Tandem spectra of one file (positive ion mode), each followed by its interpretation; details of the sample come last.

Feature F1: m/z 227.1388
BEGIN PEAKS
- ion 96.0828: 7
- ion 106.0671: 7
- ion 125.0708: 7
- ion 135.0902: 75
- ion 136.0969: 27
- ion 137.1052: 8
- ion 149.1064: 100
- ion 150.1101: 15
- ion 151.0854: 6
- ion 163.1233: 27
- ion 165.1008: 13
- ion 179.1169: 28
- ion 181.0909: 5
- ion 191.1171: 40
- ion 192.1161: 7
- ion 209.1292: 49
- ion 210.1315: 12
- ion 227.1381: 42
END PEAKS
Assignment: Ion C11H19N2O3+, likely [M+H]+ of C11H18N2O3; structure open. This scan alone may not settle the call. tR 0.6 min.
Annotated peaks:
- m/z 125.0708 C6H9N2O+
- m/z 136.0969 C5H14NO3+ loss of C6H5N
- m/z 149.1064 C9H13N2+ loss of C2H6O3
- m/z 151.0854 C8H11N2O+ loss of C3H8O2
- m/z 163.1233 C10H15N2+ loss of CH2O2 + H2O
- m/z 179.1169 C10H15N2O+ loss of CH4O2
- m/z 191.1171 C11H15N2O+ loss of 2 H2O
- m/z 227.1381 precursor

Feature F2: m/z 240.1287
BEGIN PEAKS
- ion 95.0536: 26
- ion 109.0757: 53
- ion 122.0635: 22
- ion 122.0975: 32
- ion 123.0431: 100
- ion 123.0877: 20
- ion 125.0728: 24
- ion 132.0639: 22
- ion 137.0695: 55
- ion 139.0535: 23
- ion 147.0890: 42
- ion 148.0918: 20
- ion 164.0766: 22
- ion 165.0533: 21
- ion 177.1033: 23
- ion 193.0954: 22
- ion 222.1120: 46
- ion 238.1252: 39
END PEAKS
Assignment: Fragments with one fitting formula: 109.0757 C6H9N2+. tR 1.0 min.

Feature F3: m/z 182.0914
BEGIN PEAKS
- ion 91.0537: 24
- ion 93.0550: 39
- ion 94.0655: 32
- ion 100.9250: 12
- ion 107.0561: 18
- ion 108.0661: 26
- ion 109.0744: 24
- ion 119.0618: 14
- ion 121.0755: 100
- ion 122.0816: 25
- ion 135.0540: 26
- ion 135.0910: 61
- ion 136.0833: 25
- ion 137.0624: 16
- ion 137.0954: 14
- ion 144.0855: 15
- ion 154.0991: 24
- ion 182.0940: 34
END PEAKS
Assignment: Best ion formula, uncertain: C8H12N3O2+. This scan alone may not settle the call. tR 1.1 min.

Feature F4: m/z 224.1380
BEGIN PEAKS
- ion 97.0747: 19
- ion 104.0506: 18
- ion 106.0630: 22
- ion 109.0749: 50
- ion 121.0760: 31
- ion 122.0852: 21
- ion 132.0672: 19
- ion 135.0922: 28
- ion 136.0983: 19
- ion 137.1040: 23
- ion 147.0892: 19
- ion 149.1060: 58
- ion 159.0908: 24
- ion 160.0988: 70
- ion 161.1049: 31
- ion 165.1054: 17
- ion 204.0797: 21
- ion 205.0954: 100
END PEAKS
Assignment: Mass differences fit C2H5NO2 to 149.1060. Fragments with one fitting formula: 121.0760 C7H9N2+. tR 1.4 min.

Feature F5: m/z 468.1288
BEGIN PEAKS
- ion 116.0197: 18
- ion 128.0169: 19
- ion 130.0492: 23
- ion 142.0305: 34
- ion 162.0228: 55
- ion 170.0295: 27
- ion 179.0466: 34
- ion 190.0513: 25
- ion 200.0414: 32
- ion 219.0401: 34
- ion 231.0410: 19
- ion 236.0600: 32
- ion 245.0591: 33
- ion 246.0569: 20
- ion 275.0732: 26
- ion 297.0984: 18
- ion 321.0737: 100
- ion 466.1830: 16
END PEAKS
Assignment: Fragments with one fitting formula: 130.0492 C5H8NO3+. tR 1.5 min.

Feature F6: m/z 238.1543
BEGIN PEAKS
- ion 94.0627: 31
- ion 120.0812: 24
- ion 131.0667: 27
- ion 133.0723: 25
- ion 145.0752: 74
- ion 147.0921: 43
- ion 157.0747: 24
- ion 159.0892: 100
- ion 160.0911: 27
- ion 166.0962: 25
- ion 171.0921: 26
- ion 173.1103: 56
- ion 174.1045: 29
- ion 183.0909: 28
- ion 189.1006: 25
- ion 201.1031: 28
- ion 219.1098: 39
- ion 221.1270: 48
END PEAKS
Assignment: Mass differences fit NH3 to 221.1270. Fragments with one fitting formula: 120.0812 C8H10N+. Often a marker: 120.0812 (phenylalanine immonium); isomers are possible. tR 1.5 min.

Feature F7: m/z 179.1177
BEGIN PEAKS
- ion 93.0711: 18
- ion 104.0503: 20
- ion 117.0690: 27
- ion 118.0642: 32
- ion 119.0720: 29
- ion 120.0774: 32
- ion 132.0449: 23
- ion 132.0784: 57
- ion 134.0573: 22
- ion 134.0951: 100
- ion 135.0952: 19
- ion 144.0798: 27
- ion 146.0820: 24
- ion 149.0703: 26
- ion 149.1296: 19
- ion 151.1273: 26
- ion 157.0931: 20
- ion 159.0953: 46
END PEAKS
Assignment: Ion formula C10H15N2O+; adduct and structure open. Some main peaks are unassigned, so the spectrum may be mixed. tR 1.6 min.

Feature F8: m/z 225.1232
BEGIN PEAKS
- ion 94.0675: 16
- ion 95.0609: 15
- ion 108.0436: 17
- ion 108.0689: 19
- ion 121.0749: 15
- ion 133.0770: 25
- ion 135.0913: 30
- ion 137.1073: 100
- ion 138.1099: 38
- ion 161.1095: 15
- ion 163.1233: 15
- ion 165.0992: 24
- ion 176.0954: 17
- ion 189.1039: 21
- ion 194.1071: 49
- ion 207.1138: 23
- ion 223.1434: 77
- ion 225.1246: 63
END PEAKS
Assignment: Fragments with one fitting formula: 137.1073 C8H13N2+, 135.0913 C8H11N2+, 95.0609 C5H7N2+. tR 1.8 min.

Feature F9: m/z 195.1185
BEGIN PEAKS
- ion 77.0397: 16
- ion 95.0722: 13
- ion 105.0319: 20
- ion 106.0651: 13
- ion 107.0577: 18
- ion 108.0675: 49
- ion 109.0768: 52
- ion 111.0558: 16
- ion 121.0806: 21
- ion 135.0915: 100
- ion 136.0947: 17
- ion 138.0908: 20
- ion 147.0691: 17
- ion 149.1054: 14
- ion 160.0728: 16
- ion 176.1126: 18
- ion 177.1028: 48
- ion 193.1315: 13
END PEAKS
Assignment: No confident match or formula. tR 2.0 min.

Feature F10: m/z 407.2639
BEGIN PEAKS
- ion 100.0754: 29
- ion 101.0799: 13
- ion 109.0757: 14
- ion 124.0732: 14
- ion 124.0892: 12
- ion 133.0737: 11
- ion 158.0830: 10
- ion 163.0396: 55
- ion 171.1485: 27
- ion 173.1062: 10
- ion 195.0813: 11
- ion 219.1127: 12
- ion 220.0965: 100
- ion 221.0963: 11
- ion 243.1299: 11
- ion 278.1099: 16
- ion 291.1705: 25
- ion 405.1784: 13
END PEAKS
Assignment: Ion C21H35N4O4+, likely [M+H]+ of C21H34N4O4; structure open. This scan alone may not settle the call. tR 2.1 min.
Annotated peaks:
- m/z 100.0754 C5H10NO+
- m/z 109.0757 C6H9N2+
- m/z 124.0732 C5H8N4+•
- m/z 158.0830 C10H10N2+•
- m/z 171.1485 C9H19N2O+
- m/z 173.1062 C11H13N2+
- m/z 219.1127 C12H15N2O2+
- m/z 220.0965 C12H14NO3+
- m/z 221.0963 C16H13O+
- m/z 291.1705 C16H23N2O3+

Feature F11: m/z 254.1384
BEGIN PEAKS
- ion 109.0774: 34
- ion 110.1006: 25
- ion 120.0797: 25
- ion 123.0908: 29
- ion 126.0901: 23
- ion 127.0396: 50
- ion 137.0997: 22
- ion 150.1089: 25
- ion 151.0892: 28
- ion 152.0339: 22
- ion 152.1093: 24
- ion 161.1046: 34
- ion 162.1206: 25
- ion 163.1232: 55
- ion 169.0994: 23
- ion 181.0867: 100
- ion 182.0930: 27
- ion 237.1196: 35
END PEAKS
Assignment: Best ion formula, uncertain: C13H20NO4+. Some main peaks are unassigned, so the spectrum may be mixed. tR 2.2 min.

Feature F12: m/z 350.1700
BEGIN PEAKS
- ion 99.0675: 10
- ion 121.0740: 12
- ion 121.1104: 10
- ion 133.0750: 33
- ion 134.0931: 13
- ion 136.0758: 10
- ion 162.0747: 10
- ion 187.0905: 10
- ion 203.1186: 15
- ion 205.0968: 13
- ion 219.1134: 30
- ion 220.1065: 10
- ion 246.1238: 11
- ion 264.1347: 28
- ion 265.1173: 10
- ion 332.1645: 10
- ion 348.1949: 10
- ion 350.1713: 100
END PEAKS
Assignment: Fragments with one fitting formula: 136.0758 C8H10NO+, 133.0750 C8H9N2+. Often a marker: 136.0758 (tyrosine immonium); isomers are possible. tR 2.2 min.

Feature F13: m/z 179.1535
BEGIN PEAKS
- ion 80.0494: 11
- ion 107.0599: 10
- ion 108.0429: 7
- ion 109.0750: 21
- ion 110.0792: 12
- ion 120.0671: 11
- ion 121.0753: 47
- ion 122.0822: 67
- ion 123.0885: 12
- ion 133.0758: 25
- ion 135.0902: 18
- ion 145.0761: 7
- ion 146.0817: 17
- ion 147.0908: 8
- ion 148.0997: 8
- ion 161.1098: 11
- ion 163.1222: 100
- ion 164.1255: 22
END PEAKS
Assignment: Ion C11H19N2+, likely [M+H]+ of C11H18N2; structure open. tR 2.2 min.

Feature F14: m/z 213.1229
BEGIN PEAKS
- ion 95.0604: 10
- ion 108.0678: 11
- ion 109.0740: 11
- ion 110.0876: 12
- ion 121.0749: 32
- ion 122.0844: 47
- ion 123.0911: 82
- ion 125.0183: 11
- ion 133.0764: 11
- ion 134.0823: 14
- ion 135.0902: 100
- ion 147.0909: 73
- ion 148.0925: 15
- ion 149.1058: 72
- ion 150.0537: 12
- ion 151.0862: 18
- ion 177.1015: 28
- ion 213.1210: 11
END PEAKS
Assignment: Ion C10H17N2O3+, likely [M+H]+ of C10H16N2O3; structure open. This spectrum alone may not be enough to confirm it. tR 2.3 min.
Candidates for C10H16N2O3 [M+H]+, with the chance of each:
- 0.10 4-(5,6-dimethylpyrazin-2-yl)butane-1,2,3-triol, Cc1ncc(CC(O)C(O)CO)nc1C
- 0.04 Cc1cnc(C)c(CC(O)C(O)CO)n1 (in silico)
- 0.86 not listed
Annotated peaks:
- m/z 95.0604 C5H7N2+
- m/z 108.0678 C6H8N2+•
- m/z 121.0749 C7H9N2+ loss of C3H8O3
- m/z 122.0844 C7H10N2+•
- m/z 123.0911 C7H11N2+ loss of C3H6O3
- m/z 133.0764 C8H9N2+ loss of C2H8O3
- m/z 147.0909 C9H11N2+ loss of CH6O3
- m/z 150.0537 C8H8NO2+ loss of C2H9NO
- m/z 151.0862 C8H11N2O+ loss of C2H6O2
- m/z 177.1015 C10H13N2O+ loss of 2 H2O
- m/z 213.1210 precursor

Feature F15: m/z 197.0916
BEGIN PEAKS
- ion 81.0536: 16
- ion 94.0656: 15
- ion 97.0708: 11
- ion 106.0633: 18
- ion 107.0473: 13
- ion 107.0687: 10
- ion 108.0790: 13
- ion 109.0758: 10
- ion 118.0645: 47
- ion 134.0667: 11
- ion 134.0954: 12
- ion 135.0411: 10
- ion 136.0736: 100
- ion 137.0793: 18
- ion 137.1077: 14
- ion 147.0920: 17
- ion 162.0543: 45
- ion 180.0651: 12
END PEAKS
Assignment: Ion C9H13N2O3+, likely [M+H]+ of C9H12N2O3; structure open. tR 2.9 min.

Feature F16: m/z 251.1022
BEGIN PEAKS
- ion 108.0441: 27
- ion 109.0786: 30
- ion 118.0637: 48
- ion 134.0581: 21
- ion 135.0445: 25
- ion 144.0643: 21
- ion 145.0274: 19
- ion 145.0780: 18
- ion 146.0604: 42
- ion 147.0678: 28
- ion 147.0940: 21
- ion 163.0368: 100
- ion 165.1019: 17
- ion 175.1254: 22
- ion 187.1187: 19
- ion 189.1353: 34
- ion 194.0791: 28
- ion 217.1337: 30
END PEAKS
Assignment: Mass differences fit C3H2O3 to 165.1019. Fragments with one fitting formula: 165.1019 C9H13N2O+, 108.0441 C6H6NO+. tR 3.0 min.

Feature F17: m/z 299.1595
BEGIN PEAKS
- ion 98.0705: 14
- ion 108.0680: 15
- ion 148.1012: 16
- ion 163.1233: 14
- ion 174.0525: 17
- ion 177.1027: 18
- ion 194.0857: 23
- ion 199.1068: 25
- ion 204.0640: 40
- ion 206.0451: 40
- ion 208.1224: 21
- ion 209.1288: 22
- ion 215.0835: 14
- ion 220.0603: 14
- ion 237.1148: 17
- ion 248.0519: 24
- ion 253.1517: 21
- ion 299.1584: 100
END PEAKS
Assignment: Fragments with one fitting formula: 98.0705 C4H8N3+. Ranked ion formulas (unconfirmed): C14H23N2O5+, score 0.26. tR 3.0 min.

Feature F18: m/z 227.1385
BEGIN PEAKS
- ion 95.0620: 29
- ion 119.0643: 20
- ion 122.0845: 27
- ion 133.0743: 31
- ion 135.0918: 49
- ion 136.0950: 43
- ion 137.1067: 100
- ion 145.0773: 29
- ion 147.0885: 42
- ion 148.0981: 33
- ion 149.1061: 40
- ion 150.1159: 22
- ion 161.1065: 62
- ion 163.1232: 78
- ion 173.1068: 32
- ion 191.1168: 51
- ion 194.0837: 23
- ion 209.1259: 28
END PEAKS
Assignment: Ion C11H19N2O3+, likely [M+H]+ of C11H18N2O3; structure open. tR 3.6 min.
Annotated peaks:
- m/z 122.0845 C7H10N2+•
- m/z 135.0918 C8H11N2+ loss of C3H8O3
- m/z 137.1067 C8H13N2+ loss of C3H6O3
- m/z 149.1061 C9H13N2+ loss of C2H6O3
- m/z 161.1065 C10H13N2+ loss of CH6O3
- m/z 163.1232 C10H15N2+ loss of CH2O2 + H2O
- m/z 173.1068 C11H13N2+ loss of 3 H2O
- m/z 191.1168 C11H15N2O+ loss of 2 H2O

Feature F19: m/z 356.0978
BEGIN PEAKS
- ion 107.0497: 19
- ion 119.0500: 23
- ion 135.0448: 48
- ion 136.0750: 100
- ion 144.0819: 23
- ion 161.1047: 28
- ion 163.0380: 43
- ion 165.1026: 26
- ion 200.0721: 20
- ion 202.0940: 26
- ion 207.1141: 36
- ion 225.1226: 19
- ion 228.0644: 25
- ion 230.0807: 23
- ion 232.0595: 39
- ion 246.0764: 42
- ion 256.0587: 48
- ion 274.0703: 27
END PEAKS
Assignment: Fragments with one fitting formula: 107.0497 C7H7O+. tR 3.6 min.

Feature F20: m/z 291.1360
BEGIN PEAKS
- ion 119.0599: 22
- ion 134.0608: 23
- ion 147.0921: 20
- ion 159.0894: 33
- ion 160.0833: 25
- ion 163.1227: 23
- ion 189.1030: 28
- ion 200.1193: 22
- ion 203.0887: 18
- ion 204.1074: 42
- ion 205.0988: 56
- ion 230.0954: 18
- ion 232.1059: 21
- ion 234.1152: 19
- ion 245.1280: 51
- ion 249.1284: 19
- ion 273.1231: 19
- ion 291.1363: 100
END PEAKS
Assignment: Fragments with one fitting formula: 163.1227 C10H15N2+, 119.0599 C7H7N2+. tR 3.7 min.

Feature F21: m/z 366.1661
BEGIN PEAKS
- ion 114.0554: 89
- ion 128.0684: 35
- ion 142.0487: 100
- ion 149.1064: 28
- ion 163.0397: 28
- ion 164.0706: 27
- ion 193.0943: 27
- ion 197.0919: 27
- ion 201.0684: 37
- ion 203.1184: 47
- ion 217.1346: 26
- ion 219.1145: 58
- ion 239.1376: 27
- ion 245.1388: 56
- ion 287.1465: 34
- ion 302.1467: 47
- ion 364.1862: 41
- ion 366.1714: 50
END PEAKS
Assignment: Fragments with one fitting formula: 149.1064 C9H13N2+, 142.0487 C6H8NO3+, 114.0554 C5H8NO2+. tR 3.7 min.

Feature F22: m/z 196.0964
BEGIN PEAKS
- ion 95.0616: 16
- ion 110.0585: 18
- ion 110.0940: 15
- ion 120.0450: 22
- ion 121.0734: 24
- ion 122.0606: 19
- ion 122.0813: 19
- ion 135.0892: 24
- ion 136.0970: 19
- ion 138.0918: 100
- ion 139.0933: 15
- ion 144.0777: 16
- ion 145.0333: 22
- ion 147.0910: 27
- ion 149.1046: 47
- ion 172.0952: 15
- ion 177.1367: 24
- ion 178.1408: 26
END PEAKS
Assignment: Ion C10H14NO3+, likely [M+H]+ of C10H13NO3; structure open. Some main peaks are unassigned, so the spectrum may be mixed. tR 3.8 min.

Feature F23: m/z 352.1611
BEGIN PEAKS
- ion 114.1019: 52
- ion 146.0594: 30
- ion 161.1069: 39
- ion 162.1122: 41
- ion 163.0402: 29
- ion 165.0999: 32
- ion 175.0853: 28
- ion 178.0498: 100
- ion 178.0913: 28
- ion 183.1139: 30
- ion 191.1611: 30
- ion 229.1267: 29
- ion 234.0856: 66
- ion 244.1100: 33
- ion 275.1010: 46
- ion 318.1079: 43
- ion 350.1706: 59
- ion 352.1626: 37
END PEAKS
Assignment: Fragments with one fitting formula: 162.1122 C7H16NO3+, 161.1069 C10H13N2+, 114.1019 C5H12N3+. tR 3.8 min.

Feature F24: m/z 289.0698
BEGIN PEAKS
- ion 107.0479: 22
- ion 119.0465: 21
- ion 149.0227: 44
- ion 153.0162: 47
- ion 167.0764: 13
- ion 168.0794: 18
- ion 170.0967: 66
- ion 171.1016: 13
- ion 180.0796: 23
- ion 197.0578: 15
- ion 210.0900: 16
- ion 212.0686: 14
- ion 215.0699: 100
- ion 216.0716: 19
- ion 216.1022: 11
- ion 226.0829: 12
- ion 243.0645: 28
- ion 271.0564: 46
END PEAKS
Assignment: Ion formula C15H13O6+; adduct and structure open. tR 4.4 min.

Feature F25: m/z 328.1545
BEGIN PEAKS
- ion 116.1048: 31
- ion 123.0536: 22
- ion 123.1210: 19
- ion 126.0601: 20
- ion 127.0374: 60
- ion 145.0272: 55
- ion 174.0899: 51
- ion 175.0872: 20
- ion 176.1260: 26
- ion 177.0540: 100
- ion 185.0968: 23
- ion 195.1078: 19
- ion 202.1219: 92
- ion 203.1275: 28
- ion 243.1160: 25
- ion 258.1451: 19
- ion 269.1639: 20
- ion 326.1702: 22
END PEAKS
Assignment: Ion C19H22NO4+, likely [M+H]+ of C19H21NO4; structure open. tR 4.4 min.

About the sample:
Sample origin: Solanum tuberosum
Acquired on: maXis Impact
Preparation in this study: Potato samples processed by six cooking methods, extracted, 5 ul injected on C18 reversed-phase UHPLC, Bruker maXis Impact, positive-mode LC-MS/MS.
Sample: strain: Purple Majesty; flesh color: Purple; method: C18 reversed-phase, positive polarity, maXis Impact; material: potato tuber; treatment: Fries
Study: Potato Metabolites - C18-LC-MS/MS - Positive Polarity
